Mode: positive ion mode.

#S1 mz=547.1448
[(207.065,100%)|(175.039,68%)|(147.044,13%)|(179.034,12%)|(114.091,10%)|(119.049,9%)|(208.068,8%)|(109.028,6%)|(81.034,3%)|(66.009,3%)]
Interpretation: Fragments with one fitting formula: 114.091 C6H12NO+, 109.028 C6H5O2+. Retention 148 s.

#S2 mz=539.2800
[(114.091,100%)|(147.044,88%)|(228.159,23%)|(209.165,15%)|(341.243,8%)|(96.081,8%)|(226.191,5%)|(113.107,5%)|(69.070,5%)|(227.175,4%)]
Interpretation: Fragments with one fitting formula: 114.091 C6H12NO+, 96.081 C6H10N+. Retention 157 s.

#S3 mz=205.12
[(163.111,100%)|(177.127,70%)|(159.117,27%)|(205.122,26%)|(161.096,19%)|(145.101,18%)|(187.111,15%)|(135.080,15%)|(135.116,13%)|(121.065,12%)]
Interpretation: No confident match or formula. Retention 167 s.

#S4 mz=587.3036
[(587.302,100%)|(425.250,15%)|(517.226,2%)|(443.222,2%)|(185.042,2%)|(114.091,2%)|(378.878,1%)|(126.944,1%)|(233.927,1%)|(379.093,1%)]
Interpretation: Fragments with one fitting formula: 114.091 C6H12NO+. Retention 168 s.

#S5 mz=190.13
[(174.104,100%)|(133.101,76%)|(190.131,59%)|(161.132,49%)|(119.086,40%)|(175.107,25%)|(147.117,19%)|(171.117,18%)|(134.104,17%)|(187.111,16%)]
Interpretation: Ion formula C13H17O+; adduct and structure open. The selected precursor is its M+1 isotope peak. Retention 172 s.

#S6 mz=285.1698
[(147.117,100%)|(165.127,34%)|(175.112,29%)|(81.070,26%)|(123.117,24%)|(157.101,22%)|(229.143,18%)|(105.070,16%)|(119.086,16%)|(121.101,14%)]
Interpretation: Fragments with one fitting formula: 165.127 C11H17O+, 147.117 C11H15+, 123.117 C9H15+, 119.086 C9H11+, 105.070 C8H9+, 81.070 C6H9+. Retention 174 s.

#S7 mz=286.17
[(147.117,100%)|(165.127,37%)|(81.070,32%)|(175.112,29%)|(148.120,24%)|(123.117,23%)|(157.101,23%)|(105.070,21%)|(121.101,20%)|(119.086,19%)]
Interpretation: Fragments with one fitting formula: 123.117 C9H15+, 119.086 C9H11+, 105.070 C8H9+, 81.070 C6H9+. Retention 176 s.

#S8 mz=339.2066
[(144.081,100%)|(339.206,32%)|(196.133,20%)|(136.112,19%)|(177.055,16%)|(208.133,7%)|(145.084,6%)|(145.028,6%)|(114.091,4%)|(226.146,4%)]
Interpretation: Fragments with one fitting formula: 144.081 C10H10N+, 136.112 C9H14N+. Retention 186 s.

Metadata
Organism or sample type: Euphorbiaceae
Instrument: Q-Exactive Plus
Preparation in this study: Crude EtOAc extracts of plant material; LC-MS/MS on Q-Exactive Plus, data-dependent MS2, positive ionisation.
Method: Q-Exactive Plus, ddMS2, positive mode
Setting: New Caledonia
Extract: ethyl acetate
Material: plant crude extract
Project: New Caledonian Euphorbiaceae part2
